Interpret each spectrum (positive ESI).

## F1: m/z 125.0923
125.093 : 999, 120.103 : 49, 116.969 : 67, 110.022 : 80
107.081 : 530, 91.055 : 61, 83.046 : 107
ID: Ion formula probably C6H14NaO+. This scan alone may not settle the call. Estimated probability 0.80. Elutes at 2.5 min.
Ranked candidates for C6H14O [M+Na]+: Ethyl tert-butyl ether, CCOC(C)(C)C, p=10% | 2-Hexanol, CCCCC(C)O, p=4% | 2-Ethyl-1-butanol, CCC(CC)CO, p=4% | 3-Methyl-2-pentanol, CCC(C)C(C)O, p=4% | Pinacolyl alcohol, CC(O)C(C)(C)C, p=4% | other, p=74%
Assigned peaks: 83.046 = C3H8NaO+ (C3H6 lost) | 125.093 = C6H14NaO+ precursor

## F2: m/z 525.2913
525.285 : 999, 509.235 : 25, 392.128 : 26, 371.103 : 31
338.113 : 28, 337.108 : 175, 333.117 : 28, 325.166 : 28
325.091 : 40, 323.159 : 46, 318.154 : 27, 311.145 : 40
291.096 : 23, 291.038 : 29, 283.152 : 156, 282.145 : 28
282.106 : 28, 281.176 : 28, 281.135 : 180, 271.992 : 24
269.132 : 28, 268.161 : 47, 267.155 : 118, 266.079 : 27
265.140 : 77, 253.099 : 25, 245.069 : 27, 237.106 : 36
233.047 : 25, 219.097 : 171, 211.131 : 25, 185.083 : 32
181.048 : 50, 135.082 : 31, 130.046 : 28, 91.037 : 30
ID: Tentatively undecaethylene glycol, OCCOCCOCCOCCOCCOCCOCCOCCOCCOCCOCCO (C22H46O12, [M+Na]+). This ion alone may not settle the call. Estimated probability 0.57. Elutes at 2.6 min.
Assigned peaks: 91.037 = C3H7O3+ | 233.047 = C5H13O10+ | 281.176 = C16H25O4+ | 337.108 = C11H22NaO10+ | 525.285 = C22H46NaO12+ precursor

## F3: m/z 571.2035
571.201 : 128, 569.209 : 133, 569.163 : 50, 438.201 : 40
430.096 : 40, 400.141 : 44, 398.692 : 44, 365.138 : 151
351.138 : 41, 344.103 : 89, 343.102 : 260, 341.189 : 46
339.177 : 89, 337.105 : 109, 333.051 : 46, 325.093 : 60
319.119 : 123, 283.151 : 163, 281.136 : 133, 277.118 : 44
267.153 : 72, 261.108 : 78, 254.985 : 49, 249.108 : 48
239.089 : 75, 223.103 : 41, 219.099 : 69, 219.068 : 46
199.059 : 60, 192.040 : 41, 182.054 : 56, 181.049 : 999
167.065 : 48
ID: Likely formula C26H34O14 ([M+H]+, ion C26H35O14+). Class: Tannins. This scan alone may not settle the call. Estimated probability 0.92. Elutes at 2.5 min.
Assigned peaks: 181.049 = C9H9O4+ | 199.059 = C9H11O5+ | 219.099 = C13H15O3+ | 239.089 = C12H15O5+ | 277.118 = C19H17O2+ | 281.136 = C15H21O5+ | 283.151 = C15H23O5+ | 325.093 = C15H17O8+ | 339.177 = C18H27O6+ | 343.102 = C15H19O9+ | 571.201 = C26H35O14+ precursor

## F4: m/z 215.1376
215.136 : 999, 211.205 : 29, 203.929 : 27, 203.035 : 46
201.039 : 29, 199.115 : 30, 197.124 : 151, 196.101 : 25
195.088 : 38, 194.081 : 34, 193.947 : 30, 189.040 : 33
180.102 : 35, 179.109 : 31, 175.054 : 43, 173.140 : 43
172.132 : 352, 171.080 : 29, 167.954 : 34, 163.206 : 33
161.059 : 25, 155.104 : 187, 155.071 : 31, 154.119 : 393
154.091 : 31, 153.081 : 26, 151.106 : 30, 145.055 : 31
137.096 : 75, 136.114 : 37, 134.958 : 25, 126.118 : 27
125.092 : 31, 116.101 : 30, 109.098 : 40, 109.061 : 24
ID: The ion is C10H19N2O3+. This scan alone may not settle the call. Elutes at 2.5 min.

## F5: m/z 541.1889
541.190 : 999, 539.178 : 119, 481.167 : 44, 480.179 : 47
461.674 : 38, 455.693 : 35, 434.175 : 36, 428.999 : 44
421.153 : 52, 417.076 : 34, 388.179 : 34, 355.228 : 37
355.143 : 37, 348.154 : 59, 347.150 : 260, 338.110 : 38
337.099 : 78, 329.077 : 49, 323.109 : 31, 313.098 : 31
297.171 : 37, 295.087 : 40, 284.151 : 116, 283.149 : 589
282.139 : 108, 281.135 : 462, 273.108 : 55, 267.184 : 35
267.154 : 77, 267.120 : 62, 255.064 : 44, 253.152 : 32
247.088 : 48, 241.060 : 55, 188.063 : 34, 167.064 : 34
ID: Likely formula C23H34O13 ([M+Na]+, ion C23H34NaO13+). Class: Saccharolipids. This ion alone may not settle the call. Estimated probability 0.89. Elutes at 2.5 min.
Assigned peaks: 267.154 = C13H24NaO4+ | 297.171 = C16H25O5+ | 337.099 = C9H21O13+ | 481.167 = C21H30NaO11+ (C2H4O2 lost) | 541.190 = C23H34NaO13+ precursor

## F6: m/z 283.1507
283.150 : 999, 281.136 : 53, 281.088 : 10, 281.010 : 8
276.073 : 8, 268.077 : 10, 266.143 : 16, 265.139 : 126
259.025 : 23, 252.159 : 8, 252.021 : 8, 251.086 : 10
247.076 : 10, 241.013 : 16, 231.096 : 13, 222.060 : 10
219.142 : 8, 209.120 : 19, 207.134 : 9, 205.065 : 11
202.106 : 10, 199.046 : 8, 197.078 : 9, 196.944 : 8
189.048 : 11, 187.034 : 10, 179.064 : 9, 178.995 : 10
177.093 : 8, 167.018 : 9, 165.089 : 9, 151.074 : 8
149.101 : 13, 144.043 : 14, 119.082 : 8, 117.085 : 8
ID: Ion formula probably C15H23O5+. This scan alone may not settle the call. Elutes at 2.4 min.

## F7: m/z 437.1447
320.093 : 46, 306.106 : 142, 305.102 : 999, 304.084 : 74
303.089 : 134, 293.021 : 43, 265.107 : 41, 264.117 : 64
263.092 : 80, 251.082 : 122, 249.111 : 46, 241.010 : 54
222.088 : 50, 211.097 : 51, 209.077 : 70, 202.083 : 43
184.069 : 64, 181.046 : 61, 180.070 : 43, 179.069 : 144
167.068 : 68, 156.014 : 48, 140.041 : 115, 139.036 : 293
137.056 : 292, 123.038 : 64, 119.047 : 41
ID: Likely formula C21H24O10 ([M+H]+, ion C21H25O10+). Class: Flavonoids. Estimated probability 0.79. Elutes at 2.4 min.
Assigned peaks: 119.047 = C8H7O+ | 179.069 = C10H11O3+ | 211.097 = C11H15O4+ | 249.111 = C14H17O4+ | 263.092 = C14H15O5+ | 265.107 = C14H17O5+ | 305.102 = C16H17O6+

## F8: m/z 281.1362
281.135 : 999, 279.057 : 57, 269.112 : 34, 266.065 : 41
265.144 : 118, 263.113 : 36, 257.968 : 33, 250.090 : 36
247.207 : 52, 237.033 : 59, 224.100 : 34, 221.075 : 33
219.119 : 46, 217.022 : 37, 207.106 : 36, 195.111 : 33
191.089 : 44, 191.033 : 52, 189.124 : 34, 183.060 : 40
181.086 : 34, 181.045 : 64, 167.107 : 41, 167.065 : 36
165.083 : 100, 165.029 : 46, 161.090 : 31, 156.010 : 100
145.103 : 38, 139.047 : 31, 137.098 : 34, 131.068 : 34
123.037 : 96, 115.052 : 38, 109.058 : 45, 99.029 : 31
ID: Ion formula probably C15H21O5+. This scan alone may not settle the call. Elutes at 2.6 min.

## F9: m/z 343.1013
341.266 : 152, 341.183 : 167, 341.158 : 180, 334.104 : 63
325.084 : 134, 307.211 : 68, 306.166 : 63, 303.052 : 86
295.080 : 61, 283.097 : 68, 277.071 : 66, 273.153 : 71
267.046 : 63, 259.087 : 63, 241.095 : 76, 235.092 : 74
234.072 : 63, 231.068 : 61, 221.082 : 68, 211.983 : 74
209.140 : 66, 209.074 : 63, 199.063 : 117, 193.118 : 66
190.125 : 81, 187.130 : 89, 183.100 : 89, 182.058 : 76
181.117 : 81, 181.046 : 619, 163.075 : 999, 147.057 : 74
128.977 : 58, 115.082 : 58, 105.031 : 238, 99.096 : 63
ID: The ion is C15H19O9+. This scan alone may not settle the call. Much of the strong signal is not assigned to this ion. Elutes at 2.5 min.

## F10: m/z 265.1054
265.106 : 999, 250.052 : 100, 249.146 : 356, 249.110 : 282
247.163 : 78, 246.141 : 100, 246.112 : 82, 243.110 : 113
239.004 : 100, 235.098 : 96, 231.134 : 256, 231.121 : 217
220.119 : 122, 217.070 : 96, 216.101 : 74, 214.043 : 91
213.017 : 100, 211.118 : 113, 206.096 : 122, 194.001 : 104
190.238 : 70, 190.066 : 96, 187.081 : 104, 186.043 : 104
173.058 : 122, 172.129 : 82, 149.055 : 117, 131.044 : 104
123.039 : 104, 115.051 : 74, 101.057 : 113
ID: Ion formula probably C14H17O5+. This scan alone may not settle the call. Elutes at 2.5 min.

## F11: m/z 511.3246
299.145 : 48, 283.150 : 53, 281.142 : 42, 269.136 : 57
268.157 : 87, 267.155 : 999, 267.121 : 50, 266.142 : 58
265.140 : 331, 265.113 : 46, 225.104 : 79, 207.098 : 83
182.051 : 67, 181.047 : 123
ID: The ion is C26H48NaO8+. This scan alone may not settle the call. Estimated probability 0.96. Elutes at 2.6 min.
Assigned peaks: 207.098 = C10H16NaO3+

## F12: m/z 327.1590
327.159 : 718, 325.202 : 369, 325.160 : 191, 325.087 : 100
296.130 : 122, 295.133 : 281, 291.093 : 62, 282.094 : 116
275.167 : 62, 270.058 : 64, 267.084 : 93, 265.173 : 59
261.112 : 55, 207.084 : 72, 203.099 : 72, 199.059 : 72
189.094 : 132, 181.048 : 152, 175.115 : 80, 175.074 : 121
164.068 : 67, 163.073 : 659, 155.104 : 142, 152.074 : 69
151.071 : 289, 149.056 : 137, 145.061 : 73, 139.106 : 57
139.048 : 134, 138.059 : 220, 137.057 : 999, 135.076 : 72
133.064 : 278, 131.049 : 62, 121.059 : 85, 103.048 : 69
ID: The ion is C20H23O4+. This scan alone may not settle the call. Much of the strong signal is not assigned to this ion. Elutes at 2.7 min.

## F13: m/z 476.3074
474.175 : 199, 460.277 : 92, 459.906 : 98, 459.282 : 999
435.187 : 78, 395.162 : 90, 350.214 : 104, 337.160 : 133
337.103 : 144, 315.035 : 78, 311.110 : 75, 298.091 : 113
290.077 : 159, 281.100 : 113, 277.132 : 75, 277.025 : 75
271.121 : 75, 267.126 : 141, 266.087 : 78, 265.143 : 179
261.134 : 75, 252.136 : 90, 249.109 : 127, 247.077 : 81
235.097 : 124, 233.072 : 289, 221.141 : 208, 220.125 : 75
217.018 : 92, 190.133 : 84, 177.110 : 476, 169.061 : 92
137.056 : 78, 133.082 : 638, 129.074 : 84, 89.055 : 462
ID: Ion formula probably C20H46NO11+. Elutes at 2.5 min.

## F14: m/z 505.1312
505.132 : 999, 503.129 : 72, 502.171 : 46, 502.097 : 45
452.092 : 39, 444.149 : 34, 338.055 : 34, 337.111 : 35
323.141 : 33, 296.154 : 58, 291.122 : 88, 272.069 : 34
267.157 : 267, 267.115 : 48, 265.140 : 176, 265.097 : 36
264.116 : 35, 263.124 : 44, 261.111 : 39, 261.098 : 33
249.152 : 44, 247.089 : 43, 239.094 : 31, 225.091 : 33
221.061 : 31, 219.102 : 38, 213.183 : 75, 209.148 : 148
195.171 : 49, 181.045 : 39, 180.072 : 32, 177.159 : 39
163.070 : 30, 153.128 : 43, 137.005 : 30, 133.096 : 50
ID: Ion formula probably C22H26NaO12+. Elutes at 2.6 min.

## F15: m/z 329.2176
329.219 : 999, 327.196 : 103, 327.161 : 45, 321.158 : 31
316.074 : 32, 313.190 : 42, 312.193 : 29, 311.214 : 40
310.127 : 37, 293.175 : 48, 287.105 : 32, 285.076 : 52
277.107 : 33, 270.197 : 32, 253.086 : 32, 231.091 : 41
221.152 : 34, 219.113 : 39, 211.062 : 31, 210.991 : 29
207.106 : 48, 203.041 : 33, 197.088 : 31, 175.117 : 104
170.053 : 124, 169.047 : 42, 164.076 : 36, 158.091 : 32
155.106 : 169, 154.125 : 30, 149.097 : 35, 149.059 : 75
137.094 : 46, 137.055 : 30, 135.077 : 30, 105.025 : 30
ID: The ion is C15H29N4O4+. This scan alone may not settle the call. Elutes at 2.7 min.

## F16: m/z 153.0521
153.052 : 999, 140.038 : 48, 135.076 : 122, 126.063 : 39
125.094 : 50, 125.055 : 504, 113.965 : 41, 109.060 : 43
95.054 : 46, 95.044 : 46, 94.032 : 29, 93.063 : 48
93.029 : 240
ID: Ion formula probably C6H10NaO3+. This scan alone may not settle the call. Elutes at 2.4 min.

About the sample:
Source: Homo sapiens
MS platform: maXis
Study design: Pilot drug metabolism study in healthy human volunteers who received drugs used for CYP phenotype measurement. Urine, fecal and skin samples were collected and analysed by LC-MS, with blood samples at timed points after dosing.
Run details: material: skin; clinical group: healthy
Title: DrugMetabolism
